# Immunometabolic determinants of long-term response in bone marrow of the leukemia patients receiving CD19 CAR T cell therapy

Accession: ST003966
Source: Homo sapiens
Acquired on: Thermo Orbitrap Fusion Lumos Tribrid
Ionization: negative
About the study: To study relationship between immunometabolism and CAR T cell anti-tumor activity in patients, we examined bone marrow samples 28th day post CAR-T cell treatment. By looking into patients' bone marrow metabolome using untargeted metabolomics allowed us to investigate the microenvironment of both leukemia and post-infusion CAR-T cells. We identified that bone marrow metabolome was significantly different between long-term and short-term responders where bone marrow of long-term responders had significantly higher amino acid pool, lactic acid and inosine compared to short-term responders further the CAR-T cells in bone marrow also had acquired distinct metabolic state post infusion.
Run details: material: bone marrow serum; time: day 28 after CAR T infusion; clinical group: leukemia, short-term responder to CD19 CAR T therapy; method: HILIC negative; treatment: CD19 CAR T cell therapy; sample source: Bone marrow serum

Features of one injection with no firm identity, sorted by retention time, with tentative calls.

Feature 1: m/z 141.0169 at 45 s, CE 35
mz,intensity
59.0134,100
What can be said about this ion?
Composition C4H6NaO4-; not identified further. This ion alone may not settle the call.
Peak assignments: 59.0134 = C2H3O2- (C2H3NaO2 lost)

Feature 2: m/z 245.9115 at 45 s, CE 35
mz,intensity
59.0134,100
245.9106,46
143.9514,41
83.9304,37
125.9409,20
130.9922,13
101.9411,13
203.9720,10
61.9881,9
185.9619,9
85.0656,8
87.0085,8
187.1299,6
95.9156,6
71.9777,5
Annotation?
Composition C8Cl3N2O-; not identified further. The selected precursor is its M+1 isotope peak.

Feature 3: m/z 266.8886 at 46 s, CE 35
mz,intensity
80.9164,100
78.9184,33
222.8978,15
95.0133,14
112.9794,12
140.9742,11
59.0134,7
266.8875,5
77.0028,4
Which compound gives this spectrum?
Reads as inorganic or metal-containing ion.

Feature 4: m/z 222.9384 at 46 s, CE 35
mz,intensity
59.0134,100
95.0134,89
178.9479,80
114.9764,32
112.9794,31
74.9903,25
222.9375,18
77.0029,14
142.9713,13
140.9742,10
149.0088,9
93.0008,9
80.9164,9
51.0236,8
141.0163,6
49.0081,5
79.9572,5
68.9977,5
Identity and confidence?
Composition C7H3Cl2O4-; not identified further. The selected precursor is its M+2 isotope peak.

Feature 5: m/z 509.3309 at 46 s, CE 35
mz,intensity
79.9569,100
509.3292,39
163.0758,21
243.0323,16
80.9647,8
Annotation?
Ion C29H49O5S-, likely [M-H]- of C29H50O5S; structure open.
Peak assignments: 509.3292 = C29H49O5S- precursor | 243.0323 = C10H11O5S- | 163.0758 = C10H11O2- | 80.9647 = HO3S-
Chance of each structure for C29H50O5S [M-H]-: Cc1c(C)c2c(c(C)c1OS(=O)(=O)O)CCC(C)(CCCC(C)CCCC(C)CCCC(C)C)O2 (in silico), p=0.21 | not listed, p=0.79

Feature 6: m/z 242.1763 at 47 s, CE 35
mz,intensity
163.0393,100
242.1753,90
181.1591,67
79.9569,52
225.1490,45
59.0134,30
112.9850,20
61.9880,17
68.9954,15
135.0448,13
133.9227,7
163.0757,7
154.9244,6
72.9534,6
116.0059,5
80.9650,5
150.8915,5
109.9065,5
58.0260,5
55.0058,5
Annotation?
Tentative composition C13H24NO3-.

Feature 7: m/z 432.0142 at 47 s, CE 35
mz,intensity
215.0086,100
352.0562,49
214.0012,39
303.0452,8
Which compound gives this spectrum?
Ion C15H12F2N3O6S2-, likely [M-H]- of C15H13F2N3O6S2; structure open.
Peak assignments: 352.0562 = C15H12F2N3O3S- (SO3 lost)
Chance of each structure for C15H13F2N3O6S2 [M-H]-: COc1c(OS(=O)(=O)O)ccnc1CSc1nc2ccc(OC(F)F)cc2[nH]1 (in silico), p=0.16 | not listed, p=0.84

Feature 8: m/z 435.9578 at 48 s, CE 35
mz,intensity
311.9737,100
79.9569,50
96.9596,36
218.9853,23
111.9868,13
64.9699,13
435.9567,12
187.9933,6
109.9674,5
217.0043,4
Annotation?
Reads as inorganic or metal-containing ion.

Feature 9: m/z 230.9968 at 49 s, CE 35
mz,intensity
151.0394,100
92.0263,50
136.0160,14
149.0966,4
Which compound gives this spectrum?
Tentatively methyl-4-hydroxybenzoate O-sulfate, COC(=O)c1ccc(OS(=O)(=O)O)cc1 or a related isomer (C8H8O6S, [M-H]-).
Peak assignments: 151.0394 = C8H7O3- (SO3 lost) | 136.0160 = C7H4O3-• | 92.0263 = C6H4O-•
Chance of each structure for C8H8O6S [M-H]-: methyl-4-hydroxybenzoate O-sulfate, COC(=O)c1ccc(OS(=O)(=O)O)cc1, p=0.45 | Vanillin-4-sulfate, COc1cc(C=O)ccc1OS(=O)(=O)O, p=0.04 | COC(=O)c1cccc(OS(=O)(=O)O)c1 (in silico), p=0.03 | not listed, p=0.48

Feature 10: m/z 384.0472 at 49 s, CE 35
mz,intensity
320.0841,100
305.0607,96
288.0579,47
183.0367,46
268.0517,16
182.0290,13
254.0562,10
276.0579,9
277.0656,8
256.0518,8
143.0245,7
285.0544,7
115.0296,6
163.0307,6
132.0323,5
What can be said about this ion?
Formula candidates: C15H12F2N3O5S-, score 0.32.

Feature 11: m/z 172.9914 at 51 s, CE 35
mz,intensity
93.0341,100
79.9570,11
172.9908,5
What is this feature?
Phenylsulfate, O=S(=O)(O)Oc1ccccc1; C6H6O4S, [M-H]-. No standard was run.
Peak assignments: 172.9908 = C6H5O4S- precursor | 93.0341 = C6H5O- (*Oc1ccccc1)
Chance of each structure for C6H6O4S [M-H]-: Phenylsulfate, O=S(=O)(O)Oc1ccccc1, p=0.94 | not listed, p=0.06

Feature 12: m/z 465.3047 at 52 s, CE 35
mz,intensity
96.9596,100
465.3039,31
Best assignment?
Tentatively cholesterol sulfate, CC(C)CCCC(C)C1CCC2C3CC=C4CC(OS(=O)(=O)O)CCC4(C)C3CCC12C or a related isomer (C27H46O4S, [M-H]-). A better scan would help confirm this.
Peak assignments: 465.3039 = C27H45O4S- precursor | 96.9596 = HO4S-
Chance of each structure for C27H46O4S [M-H]-: cholesterol sulfate, CC(C)CCCC(C)C1CCC2C3CC=C4CC(OS(=O)(=O)O)CCC4(C)C3CCC12C, p=0.39 | 5a-cholest-7-en-3b-ol sulfate, CC(C)CCCC(C)C1CCC2C3=CCC4CC(OS(=O)(=O)O)CCC4(C)C3CCC21C, p=0.03 | CC(C)CCCC(C)C1CCC2C3CC=C4C(OS(=O)(=O)O)CCCC4(C)C3CCC12C, p=0.03 | not listed, p=0.55

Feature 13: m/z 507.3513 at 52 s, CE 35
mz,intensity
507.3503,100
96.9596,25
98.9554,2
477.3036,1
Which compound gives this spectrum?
Tentative composition C30H51O4S-.
Peak assignments: 507.3503 = C30H51O4S- precursor | 96.9596 = HO4S-

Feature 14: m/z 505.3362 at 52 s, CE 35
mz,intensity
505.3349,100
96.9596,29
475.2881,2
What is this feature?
Ion C30H49O4S-, likely [M-H]- of C30H50O4S; structure open.
Peak assignments: 505.3349 = C30H49O4S- precursor | 96.9596 = HO4S-

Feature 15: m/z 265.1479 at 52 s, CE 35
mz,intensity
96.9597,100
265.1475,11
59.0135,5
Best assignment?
[M-H]- of C12H26O4S; probably Dodecyl sulfate, CCCCCCCCCCCCOS(=O)(=O)O or a near isomer.
Peak assignments: 265.1475 = C12H25O4S- precursor | 96.9597 = HO4S- (C12H24 lost) | 59.0135 = C2H3O2-
Chance of each structure for C12H26O4S [M-H]-: Dodecyl sulfate, CCCCCCCCCCCCOS(=O)(=O)O, p=0.80 | not listed, p=0.20

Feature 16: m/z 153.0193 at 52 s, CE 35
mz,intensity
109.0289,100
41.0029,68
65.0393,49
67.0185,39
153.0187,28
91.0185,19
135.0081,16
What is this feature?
Ion C7H5O4-, likely [M-H]- of C7H6O4; structure open.
Peak assignments: 153.0187 = C7H5O4- precursor | 109.0289 = C6H5O2- (CO2 lost) | 67.0185 = C4H3O- (C3H2O3 lost) | 65.0393 = C5H5- (C2O4 lost) | 41.0029 = C2HO- (C5H4O3 lost)
Chance of each structure for C7H6O4 [M-H]-: 2,4-Dihydroxybenzoic acid, O=C(O)c1ccc(O)cc1O, p=0.30 | 2,6-Dihydroxybenzoic acid, O=C(O)c1c(O)cccc1O, p=0.08 | not listed, p=0.62

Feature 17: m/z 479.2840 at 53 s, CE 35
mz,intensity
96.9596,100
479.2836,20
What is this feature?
Ion C27H43O5S-, likely [M-H]- of C27H44O5S; structure open. Class: Steroids and steroid derivatives. A better scan would help confirm this.
Peak assignments: 479.2836 = C27H43O5S- precursor | 96.9596 = HO4S-
Chance of each structure for C27H44O5S [M-H]-: CC(C)CCCC(C)C1CCC2C3C(=O)C=C4CC(OS(=O)(=O)O)CCC4(C)C3CCC12C, p=0.10 | CC(CCCC(C)C1CCC2C3=CCC4CC(=O)CCC4(C)C3CCC21C)COS(=O)(=O)O, p=0.04 | C=C1CCC(O)CC1=CC=C1CCCC2(C)C1CCC2C(C)CCCC(C)(C)OS(=O)(=O)O, p=0.04 | not listed, p=0.82

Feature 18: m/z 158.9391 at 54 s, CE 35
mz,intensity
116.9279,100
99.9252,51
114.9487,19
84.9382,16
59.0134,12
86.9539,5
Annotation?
Reads as inorganic or metal-containing ion.

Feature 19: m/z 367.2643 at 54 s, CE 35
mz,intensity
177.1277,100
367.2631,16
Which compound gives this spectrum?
Tentatively 2,2'-Methylenebis(6-tert-butyl-4-ethylphenol), CCc1cc(Cc2cc(CC)cc(C(C)(C)C)c2O)c(O)c(C(C)(C)C)c1 or a related isomer (C25H36O2, [M-H]-).
Peak assignments: 367.2631 = C25H35O2- precursor | 177.1277 = C12H17O- (C13H18O lost)
Chance of each structure for C25H36O2 [M-H]-: 2,2'-Methylenebis(6-tert-butyl-4-ethylphenol), CCc1cc(Cc2cc(CC)cc(C(C)(C)C)c2O)c(O)c(C(C)(C)C)c1, p=0.46 | CCc1cc(C(C)(C)C)cc(Cc2cc(C(C)(C)C)cc(CC)c2O)c1O, p=0.13 | CCc1cc(O)c(Cc2c(O)cc(CC)cc2C(C)(C)C)c(C(C)(C)C)c1, p=0.06 | CCc1ccc(O)c(Cc2c(O)ccc(CC)c2C(C)(C)C)c1C(C)(C)C, p=0.06 | CC(C)c1cc(Cc2cc(C(C)C)cc(C(C)C)c2O)c(O)c(C(C)C)c1, p=0.04 | not listed, p=0.25
